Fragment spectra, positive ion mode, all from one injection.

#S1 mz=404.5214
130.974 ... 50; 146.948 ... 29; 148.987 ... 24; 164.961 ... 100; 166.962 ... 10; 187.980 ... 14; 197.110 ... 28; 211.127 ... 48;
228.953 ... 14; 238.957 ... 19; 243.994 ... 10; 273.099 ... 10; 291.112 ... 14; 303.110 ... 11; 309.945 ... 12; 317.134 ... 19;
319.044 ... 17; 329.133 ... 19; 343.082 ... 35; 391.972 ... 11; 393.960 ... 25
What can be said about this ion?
Likely inorganic or metal-containing ion. A better scan would help confirm this. Estimated probability 0.78. It comes off at 10.0 min.

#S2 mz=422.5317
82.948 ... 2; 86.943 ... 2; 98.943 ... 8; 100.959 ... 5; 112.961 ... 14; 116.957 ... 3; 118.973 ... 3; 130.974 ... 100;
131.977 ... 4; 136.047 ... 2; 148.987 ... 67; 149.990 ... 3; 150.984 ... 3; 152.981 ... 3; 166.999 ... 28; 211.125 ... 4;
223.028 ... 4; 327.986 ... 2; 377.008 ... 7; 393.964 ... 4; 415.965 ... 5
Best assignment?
Likely inorganic or metal-containing ion. Estimated probability 0.80. It comes off at 9.7 min.

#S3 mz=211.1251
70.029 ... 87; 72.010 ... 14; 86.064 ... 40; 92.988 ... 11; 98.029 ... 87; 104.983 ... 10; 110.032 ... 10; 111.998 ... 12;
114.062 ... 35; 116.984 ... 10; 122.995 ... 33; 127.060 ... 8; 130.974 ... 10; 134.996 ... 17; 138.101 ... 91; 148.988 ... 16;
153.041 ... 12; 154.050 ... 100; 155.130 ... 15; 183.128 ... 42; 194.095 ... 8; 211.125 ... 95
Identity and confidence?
No formula scored well. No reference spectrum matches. It comes off at 9.9 min.

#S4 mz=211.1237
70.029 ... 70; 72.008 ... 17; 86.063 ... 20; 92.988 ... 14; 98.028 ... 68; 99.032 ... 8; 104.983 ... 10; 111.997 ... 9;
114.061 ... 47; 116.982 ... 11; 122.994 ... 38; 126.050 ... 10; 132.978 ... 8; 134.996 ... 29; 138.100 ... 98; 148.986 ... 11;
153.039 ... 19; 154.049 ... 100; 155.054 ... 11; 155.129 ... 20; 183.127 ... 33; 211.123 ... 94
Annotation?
Mass differences fit CO to 183.127. No formula scored well. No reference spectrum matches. It comes off at 10.0 min.

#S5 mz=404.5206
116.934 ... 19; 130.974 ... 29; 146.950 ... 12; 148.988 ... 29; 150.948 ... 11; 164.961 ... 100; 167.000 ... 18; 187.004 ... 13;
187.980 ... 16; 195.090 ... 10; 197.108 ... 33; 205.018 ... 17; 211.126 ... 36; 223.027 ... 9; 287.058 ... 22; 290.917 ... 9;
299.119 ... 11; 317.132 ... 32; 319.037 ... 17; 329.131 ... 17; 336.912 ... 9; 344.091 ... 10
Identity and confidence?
Likely inorganic or metal-containing ion. A better scan would help confirm this. Estimated probability 0.76. It comes off at 10.0 min.

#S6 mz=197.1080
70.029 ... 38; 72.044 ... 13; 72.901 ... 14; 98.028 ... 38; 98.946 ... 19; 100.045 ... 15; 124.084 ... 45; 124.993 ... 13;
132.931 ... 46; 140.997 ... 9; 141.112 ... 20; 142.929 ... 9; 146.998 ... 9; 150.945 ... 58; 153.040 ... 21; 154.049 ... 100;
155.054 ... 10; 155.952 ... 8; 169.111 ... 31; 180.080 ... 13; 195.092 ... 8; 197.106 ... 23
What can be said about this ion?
Mass differences fit NH3 to 180.080. No formula scored well. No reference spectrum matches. It comes off at 9.7 min.

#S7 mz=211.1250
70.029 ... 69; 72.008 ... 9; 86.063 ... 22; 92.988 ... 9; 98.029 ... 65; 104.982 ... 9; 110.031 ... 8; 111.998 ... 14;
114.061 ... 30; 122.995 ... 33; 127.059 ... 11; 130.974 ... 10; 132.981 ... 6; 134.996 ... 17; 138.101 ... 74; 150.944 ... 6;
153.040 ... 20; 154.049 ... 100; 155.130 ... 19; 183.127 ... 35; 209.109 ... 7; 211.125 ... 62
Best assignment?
No formula scored well. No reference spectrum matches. It comes off at 10.0 min.

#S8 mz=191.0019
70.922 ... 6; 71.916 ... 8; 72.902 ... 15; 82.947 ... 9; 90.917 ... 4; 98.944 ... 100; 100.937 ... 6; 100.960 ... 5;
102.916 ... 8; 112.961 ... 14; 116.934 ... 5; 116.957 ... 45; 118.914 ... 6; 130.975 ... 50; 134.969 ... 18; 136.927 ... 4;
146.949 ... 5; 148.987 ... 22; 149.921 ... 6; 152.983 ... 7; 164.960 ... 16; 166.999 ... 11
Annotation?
Likely inorganic or metal-containing ion. Estimated probability 0.80. It comes off at 9.6 min.

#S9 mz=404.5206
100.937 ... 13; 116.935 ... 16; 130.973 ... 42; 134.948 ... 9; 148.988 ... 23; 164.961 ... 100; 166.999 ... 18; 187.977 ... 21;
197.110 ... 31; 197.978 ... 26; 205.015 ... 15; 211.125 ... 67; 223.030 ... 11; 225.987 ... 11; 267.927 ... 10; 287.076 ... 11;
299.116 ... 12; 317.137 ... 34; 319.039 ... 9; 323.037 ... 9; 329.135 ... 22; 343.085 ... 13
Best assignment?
Likely inorganic or metal-containing ion. A better scan would help confirm this. Estimated probability 0.76. It comes off at 10.0 min.

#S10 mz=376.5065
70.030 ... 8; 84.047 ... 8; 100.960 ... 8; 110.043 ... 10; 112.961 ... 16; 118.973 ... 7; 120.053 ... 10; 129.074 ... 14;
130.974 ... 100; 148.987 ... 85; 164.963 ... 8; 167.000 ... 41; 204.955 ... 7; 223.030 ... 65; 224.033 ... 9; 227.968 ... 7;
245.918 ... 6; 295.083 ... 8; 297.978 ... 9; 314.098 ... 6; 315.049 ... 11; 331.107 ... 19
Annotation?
Likely inorganic or metal-containing ion. A better scan would help confirm this. Estimated probability 0.78. It comes off at 9.6 min.

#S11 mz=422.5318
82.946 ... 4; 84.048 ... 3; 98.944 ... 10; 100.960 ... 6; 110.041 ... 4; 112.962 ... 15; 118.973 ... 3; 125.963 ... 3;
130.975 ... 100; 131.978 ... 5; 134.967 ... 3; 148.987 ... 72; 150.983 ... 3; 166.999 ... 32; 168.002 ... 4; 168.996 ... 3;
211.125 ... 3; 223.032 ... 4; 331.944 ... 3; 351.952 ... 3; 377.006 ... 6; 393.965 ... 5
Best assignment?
Likely inorganic or metal-containing ion. Estimated probability 0.80. It comes off at 9.7 min.

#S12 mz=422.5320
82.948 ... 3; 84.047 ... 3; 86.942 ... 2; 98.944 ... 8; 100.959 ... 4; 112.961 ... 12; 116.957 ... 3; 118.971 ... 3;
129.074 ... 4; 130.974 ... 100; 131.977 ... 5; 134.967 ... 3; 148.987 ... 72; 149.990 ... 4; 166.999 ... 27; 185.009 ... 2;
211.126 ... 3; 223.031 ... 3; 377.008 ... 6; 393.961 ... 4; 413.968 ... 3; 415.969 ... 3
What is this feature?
Likely inorganic or metal-containing ion. Estimated probability 0.80. It comes off at 9.6 min.

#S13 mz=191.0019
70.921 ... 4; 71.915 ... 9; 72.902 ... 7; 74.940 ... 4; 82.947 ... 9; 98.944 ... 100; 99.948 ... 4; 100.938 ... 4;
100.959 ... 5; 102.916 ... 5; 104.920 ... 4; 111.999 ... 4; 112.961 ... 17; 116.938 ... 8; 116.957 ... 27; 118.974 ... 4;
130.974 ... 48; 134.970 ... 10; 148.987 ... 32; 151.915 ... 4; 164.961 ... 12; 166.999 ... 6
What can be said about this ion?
Likely inorganic or metal-containing ion. Estimated probability 0.80. It comes off at 9.6 min.

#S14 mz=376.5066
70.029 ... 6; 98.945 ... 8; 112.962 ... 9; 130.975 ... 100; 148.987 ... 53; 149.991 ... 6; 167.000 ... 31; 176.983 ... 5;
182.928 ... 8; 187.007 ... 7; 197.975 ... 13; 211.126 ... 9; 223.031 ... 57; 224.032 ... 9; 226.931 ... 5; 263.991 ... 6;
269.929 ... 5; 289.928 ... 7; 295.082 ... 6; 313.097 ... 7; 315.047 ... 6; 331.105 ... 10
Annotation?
Likely inorganic or metal-containing ion. A better scan would help confirm this. Estimated probability 0.78. It comes off at 9.6 min.

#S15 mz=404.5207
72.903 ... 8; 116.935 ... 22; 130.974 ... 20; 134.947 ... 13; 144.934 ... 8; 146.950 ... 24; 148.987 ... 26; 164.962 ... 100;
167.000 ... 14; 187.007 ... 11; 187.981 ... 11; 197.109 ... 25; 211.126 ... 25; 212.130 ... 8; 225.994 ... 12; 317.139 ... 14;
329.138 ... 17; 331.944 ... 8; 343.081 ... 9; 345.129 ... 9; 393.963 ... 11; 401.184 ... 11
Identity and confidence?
Likely inorganic or metal-containing ion. A better scan would help confirm this. Estimated probability 0.74. It comes off at 9.9 min.

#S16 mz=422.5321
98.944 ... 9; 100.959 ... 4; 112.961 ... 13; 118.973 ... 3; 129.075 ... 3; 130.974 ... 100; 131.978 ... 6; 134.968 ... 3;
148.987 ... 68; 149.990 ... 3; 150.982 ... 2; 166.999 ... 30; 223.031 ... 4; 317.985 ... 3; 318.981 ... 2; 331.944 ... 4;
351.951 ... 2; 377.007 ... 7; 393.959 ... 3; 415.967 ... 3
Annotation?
Likely inorganic or metal-containing ion. Estimated probability 0.80. It comes off at 9.7 min.

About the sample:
Species: Staphylococcus sp.
MS platform: impact HD
Study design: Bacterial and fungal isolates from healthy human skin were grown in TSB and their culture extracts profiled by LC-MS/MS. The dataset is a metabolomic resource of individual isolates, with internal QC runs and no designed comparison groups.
Setting: human skin isolate
Extract: SPE HLB, 100% MeOH elution
Medium: TSB
Material: culture extract of skin isolate
Title: Human Skin Microbiome Isolates
MassIVE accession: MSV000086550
